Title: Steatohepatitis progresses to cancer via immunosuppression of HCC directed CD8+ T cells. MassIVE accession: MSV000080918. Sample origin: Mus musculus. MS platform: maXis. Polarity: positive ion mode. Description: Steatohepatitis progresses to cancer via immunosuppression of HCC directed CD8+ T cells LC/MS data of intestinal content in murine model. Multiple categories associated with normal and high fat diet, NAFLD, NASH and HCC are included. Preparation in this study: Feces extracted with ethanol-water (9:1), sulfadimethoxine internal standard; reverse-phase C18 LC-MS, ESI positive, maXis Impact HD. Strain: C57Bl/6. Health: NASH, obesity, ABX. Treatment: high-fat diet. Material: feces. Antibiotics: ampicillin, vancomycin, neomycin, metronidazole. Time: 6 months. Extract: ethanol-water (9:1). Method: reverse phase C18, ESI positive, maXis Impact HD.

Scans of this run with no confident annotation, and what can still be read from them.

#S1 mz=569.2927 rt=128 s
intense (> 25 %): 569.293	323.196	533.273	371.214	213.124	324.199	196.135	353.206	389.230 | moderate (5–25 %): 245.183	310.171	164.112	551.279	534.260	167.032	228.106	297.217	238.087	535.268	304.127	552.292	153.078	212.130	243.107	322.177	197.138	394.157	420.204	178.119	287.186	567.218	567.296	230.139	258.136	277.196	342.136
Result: Mass differences fit H2O to 551.279, 2 H2O to 533.273, C6H12O6 to 389.230, C12H20O10 to 245.183.

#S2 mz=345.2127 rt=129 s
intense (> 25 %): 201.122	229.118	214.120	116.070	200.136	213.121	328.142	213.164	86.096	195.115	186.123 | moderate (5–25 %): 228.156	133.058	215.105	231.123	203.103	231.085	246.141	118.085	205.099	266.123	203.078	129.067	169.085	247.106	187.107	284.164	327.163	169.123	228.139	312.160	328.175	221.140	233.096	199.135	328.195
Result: Ion C15H29N4O5+, likely [M+H]+ of C15H28N4O5; structure open. This scan alone may not settle the call.
Fragment ions: 247.106: C8H15N4O5+ (C7H14 lost) | 229.118: C10H17N2O4+ | 213.121: C5H17N4O5+ | 203.103: C8H15N2O4+ | 203.078: C6H11N4O4+ | 201.122: C9H17N2O3+ | 187.107: C8H15N2O3+ | 186.123: C8H16N3O2+ | 169.123: C10H17O2+ | 169.085: C9H13O3+ | 129.067: C5H9N2O2+ | 116.070: C5H10NO2+ | 86.096: C5H12N+
Possible structures for C15H28N4O5 [M+H]+ (probability): 0.12 Ile-Asn-Val, CCC(C)C(N)C(=O)NC(CC(N)=O)C(=O)NC(C(=O)O)C(C)C | 0.07 Leu-Asn-Val, CC(C)CC(N)C(=O)NC(CC(N)=O)C(=O)NC(C(=O)O)C(C)C | 0.81 not listed

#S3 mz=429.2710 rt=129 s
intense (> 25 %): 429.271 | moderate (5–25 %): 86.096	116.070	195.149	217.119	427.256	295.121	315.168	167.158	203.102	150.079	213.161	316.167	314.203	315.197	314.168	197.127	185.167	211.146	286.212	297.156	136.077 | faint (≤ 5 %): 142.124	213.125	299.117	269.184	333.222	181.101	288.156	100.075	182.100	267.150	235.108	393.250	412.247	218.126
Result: Ion C20H37N4O6+, likely [M+H]+ of C20H36N4O6; structure open. This scan alone may not settle the call.
Fragment ions: 429.271: C20H37N4O6+ precursor | 412.247: C20H34N3O6+ (NH3 lost) | 393.250: C20H33N4O4+ (2 H2O lost) | 316.167: C17H22N3O3+ | 314.168: C14H24N3O5+ | 297.156: C13H21N4O4+ | 288.156: C12H22N3O5+ | 286.212: C14H28N3O3+ | 267.150: C17H19N2O+ | 235.108: C12H15N2O3+ | 217.119: C9H17N2O4+ | 213.161: C11H21N2O2+ | 213.125: C10H17N2O3+ | 211.146: C11H19N2O2+ | 203.102: C8H15N2O4+ | 197.127: C10H17N2O2+ | 195.149: C11H19N2O+ | 185.167: C10H21N2O+ | 181.101: C14H13+ | 142.124: C8H16NO+ | 136.077: C8H10NO+ | 116.070: C5H10NO2+ | 100.075: C5H10NO+ | 86.096: C5H12N+

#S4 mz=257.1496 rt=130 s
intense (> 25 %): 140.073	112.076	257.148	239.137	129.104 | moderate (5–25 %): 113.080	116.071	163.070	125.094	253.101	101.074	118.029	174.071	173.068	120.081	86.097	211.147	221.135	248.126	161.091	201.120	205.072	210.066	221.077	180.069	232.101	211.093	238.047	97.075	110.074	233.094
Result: Best ion formula, uncertain: C12H21N2O4+. This scan alone may not settle the call.

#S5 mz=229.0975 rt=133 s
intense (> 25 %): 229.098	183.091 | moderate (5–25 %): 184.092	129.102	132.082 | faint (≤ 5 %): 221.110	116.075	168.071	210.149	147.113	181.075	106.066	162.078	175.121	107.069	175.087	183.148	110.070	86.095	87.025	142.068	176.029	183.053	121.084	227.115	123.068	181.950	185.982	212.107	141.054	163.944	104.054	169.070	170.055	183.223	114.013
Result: [M+H]+ of C13H12N2O2; best candidate, uncertain: CC1=NC(C(=O)O)Cc2c1[nH]c1ccccc21. This scan alone may not settle the call.
Fragment ions: 229.098: C13H13N2O2+ precursor | 183.091: C12H11N2+ (CH2O2 lost) | 181.075: C12H9N2+ (CH4O2 lost) | 175.087: C10H11N2O+ (C3H2O lost) | 132.082: C9H10N+ (C4H3NO2 lost) | 106.066: C7H8N+
Possible structures for C13H12N2O2 [M+H]+ (probability): 0.67 CC1=NC(C(=O)O)Cc2c1[nH]c1ccccc21 | 0.33 not listed

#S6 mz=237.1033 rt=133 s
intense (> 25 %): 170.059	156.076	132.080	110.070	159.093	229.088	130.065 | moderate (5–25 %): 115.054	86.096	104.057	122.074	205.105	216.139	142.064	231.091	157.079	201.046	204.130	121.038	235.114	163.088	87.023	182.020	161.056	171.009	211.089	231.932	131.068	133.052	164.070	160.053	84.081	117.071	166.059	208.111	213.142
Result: Small ions: 130.065 C9H8N+, 86.096 C5H12N+, 84.081 C5H10N+.

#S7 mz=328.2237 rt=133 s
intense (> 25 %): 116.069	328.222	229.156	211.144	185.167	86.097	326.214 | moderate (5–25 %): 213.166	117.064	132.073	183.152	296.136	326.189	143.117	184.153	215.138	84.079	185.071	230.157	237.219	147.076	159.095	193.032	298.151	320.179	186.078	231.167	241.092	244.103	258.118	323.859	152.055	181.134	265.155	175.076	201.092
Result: Best ion formula, uncertain: C16H30N3O4+.
Fragment ions: 328.222: C16H30N3O4+ precursor | 265.155: C14H21N2O3+ (C2H9NO lost) | 229.156: C11H21N2O3+ (C5H9NO lost) | 215.138: C10H19N2O3+ | 211.144: C11H19N2O2+ | 185.167: C10H21N2O+ | 181.134: C10H17N2O+ | 175.076: C11H11O2+ | 147.076: C5H11N2O3+ | 143.117: C7H15N2O+ | 116.069: C5H10NO2+ | 86.097: C5H12N+
Possible structures for C16H29N3O4 [M+H]+ (probability): 0.14 Ile-Val-Pro, CCC(C)C(N)C(=O)NC(C(=O)N1CCCC1C(=O)O)C(C)C | 0.11 Val-Ile-Pro, CCC(C)C(NC(=O)C(N)C(C)C)C(=O)N1CCCC1C(=O)O | 0.08 Leu-Val-Pro, CC(C)CC(N)C(=O)NC(C(=O)N1CCCC1C(=O)O)C(C)C | 0.07 Val-Leu-Pro, CC(C)CC(NC(=O)C(N)C(C)C)C(=O)N1CCCC1C(=O)O | 0.60 not listed

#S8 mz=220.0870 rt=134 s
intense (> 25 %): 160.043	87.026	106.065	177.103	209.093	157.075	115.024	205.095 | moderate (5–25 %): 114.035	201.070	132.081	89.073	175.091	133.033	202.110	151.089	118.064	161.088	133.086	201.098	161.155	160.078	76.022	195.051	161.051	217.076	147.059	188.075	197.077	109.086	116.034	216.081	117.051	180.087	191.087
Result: Unknown.

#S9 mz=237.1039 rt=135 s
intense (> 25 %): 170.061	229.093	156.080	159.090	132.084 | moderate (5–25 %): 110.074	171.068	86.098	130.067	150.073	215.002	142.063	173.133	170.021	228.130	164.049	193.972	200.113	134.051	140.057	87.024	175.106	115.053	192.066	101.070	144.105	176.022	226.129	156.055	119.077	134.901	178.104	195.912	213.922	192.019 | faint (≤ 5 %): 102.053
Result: Small ions: 101.070 C4H9N2O+, 86.098 C5H12N+.

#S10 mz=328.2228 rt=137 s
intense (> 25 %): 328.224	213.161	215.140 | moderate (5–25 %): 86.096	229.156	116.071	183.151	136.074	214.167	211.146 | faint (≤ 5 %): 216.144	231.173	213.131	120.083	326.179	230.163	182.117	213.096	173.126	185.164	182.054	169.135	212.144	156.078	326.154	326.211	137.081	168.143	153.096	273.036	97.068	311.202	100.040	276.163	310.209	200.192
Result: [M+H]+ of C16H29N3O4; a weak lead is Ile-Pro-Val, CCC(C)C(N)C(=O)N1CCCC1C(=O)NC(C(=O)O)C(C)C or something close to it.
Fragment ions: 328.224: C16H30N3O4+ precursor | 230.163: C14H20N3+ (C2H10O4 lost) | 229.156: C11H21N2O3+ (C5H9NO lost) | 215.140: C10H19N2O3+ | 213.161: C11H21N2O2+ | 212.144: C15H18N+ | 211.146: C11H19N2O2+ | 185.164: C10H21N2O+ | 183.151: C10H19N2O+ | 182.117: C10H16NO2+ | 169.135: C9H17N2O+ | 137.081: C5H13O4+ | 116.071: C5H10NO2+ | 86.096: C5H12N+
Possible structures for C16H29N3O4 [M+H]+ (probability): 0.14 Ile-Pro-Val, CCC(C)C(N)C(=O)N1CCCC1C(=O)NC(C(=O)O)C(C)C | 0.06 Leu-Pro-Val, CC(C)CC(N)C(=O)N1CCCC1C(=O)NC(C(=O)O)C(C)C | 0.03 Leu-Val-Pro, CC(C)CC(N)C(=O)NC(C(=O)N1CCCC1C(=O)O)C(C)C | 0.77 not listed

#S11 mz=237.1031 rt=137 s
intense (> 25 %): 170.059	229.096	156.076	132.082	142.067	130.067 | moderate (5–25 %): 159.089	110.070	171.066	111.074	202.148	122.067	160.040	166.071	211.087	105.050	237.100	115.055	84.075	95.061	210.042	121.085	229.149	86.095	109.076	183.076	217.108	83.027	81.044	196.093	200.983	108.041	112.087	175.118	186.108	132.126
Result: Small ions: 115.055 C9H7+, 95.061 C5H7N2+, 86.095 C5H12N+.

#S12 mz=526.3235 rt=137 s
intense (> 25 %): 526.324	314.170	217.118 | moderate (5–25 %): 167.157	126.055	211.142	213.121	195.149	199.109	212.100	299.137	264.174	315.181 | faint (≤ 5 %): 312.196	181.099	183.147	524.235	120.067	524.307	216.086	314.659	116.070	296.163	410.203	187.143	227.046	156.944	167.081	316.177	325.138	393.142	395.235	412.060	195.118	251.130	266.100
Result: Ion C25H44N5O7+, likely [M+H]+ of C25H43N5O7; structure open. Likely class: Polypeptides. This scan alone may not settle the call.
Fragment ions: 526.324: C25H44N5O7+ precursor | 410.203: C18H28N5O6+ | 395.235: C24H31N2O3+ | 325.138: C15H21N2O6+ | 315.181: C16H27O6+ | 299.137: C12H19N4O5+ | 296.163: C14H22N3O4+ | 264.174: C19H22N+ | 227.046: C12H7N2O3+ | 217.118: C9H17N2O4+ | 199.109: C9H15N2O3+ | 195.149: C11H19N2O+ | 195.118: C15H15+ | 181.099: C14H13+ | 167.081: C8H11N2O2+ | 126.055: C6H8NO2+ | 120.067: C4H10NO3+ | 116.070: C5H10NO2+
Possible structures for C25H43N5O7 [M+H]+ (probability): 0.09 CCC(C)C(NC(=O)C(N)C(C)C)C(=O)N1CCCC1C(=O)N1CCCC1C(=O)NC(C(=O)O)C(C)O (in silico) | 0.06 CC(C)CC(NC(=O)C(N)C(C)C)C(=O)N1CCCC1C(=O)N1CCCC1C(=O)NC(C(=O)O)C(C)O (in silico) | 0.85 not listed

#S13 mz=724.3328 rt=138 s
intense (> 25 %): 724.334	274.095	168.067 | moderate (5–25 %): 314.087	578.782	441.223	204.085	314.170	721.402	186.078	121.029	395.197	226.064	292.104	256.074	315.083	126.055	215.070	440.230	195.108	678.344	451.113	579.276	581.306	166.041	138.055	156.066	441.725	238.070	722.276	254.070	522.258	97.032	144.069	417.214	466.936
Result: Formula candidates: C39H50NO12+, score 0.13.

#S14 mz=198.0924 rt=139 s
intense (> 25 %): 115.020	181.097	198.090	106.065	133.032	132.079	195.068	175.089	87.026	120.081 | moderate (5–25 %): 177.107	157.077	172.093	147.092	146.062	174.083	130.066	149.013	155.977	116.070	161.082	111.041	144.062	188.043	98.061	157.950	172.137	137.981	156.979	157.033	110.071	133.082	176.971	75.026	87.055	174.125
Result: Mass differences fit 3 H2O to 144.062. Small ions: 120.081 C8H10N+.

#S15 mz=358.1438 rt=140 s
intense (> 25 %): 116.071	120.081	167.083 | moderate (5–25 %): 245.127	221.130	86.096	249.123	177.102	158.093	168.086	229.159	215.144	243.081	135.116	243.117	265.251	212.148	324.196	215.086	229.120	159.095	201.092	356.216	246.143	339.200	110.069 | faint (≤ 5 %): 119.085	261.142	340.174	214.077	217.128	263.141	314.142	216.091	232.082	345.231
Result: Ion C15H24N3O5S+, likely [M+H]+ of C15H23N3O5S; structure open. This scan alone may not settle the call.
Fragment ions: 261.142: C11H21N2O5+ (C4H3NS lost) | 249.123: C13H17N2O3+ | 246.143: C10H20N3O4+ | 245.127: C14H17N2O2+ | 243.117: C11H19N2O2S+ | 243.081: C10H15N2O3S+ | 229.120: C10H17N2O4+ | 217.128: C11H21O2S+ | 215.086: C9H15N2O2S+ | 212.148: C12H22NS+ | 177.102: C10H13N2O+ | 159.095: C7H15N2S+ | 158.093: C6H12N3O2+ | 135.116: C10H15+ | 120.081: C8H10N+ | 119.085: C9H11+ | 116.071: C5H10NO2+ | 86.096: C5H12N+
Possible structures (probability): 0.15 CSCCC(NC(=O)C1CCC(=O)N1)C(=O)N1CCCC1C(=O)O as [M+H]+ (in silico) | 0.03 Glu-Met-Pro, CSCCC(NC(=O)C(N)CCC(=O)O)C(=O)N1CCCC1C(=O)O as [M+H-H2O]+ | 0.82 not listed

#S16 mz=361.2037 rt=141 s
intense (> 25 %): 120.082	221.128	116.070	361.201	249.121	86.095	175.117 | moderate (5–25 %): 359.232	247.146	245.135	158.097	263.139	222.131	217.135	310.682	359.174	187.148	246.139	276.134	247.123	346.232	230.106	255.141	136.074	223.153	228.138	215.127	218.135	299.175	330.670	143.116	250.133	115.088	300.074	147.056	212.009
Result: Small ions: 158.097 C11H12N+, 116.070 C5H10NO2+, 115.088 C5H11N2O+, 86.095 C5H12N+.
